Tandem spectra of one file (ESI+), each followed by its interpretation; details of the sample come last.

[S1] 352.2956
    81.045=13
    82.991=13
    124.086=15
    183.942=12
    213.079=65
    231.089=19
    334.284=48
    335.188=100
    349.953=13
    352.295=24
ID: Fragments with one fitting formula: 124.086 C6H10N3+, 81.045 C4H5N2+. tR 319 s.

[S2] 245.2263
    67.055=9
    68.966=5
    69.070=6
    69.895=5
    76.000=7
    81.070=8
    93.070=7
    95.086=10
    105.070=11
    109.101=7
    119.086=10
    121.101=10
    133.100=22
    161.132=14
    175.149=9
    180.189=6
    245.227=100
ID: The ion is C18H29+. tR 460 s.

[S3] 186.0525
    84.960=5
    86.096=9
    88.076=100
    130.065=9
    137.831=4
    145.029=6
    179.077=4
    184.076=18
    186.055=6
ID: Losses from the precursor: H3PO4 to 88.076. C4H13NO5P+; most likely C4H12NO5P as [M+H]+. No structure assigned. This scan alone may not settle the call. tR 177 s.
Chance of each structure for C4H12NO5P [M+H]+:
- 2-(2-hydroxyethylamino)ethyl dihydrogen phosphate, O=P(O)(O)OCCNCCO 0.12
- CNCC(O)COP(=O)(O)O (in silico) 0.06
- something else 0.82

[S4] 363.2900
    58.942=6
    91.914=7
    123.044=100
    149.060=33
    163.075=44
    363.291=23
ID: The ion is C23H39O3+. This scan alone may not settle the call. tR 407 s.

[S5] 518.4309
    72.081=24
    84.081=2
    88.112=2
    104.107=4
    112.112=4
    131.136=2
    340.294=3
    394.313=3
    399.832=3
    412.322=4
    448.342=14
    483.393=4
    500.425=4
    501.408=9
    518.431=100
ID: Losses from the precursor: H2O + NH3 to 483.393. The ion is C31H56N3O3+. tR 224 s.

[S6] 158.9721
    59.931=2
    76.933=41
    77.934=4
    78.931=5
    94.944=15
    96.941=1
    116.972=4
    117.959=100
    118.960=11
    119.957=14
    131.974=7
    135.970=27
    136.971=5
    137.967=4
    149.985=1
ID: Likely inorganic or metal-containing ion. tR 716 s.

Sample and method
Sample origin: Mus musculus
MS platform: Q Exactive
Sample: latitude and longitude as deposited: 40.10 N, 107.25 W; strain: C57BL/6N; social defeat: SHC; material: feces; treatment: vehicle (borate-buffered saline); setting: chronic disruption of rhythms; method: C18 reverse phase, positive mode, Q Exactive; time: day -1
Study: ONR Primary - Stool
MassIVE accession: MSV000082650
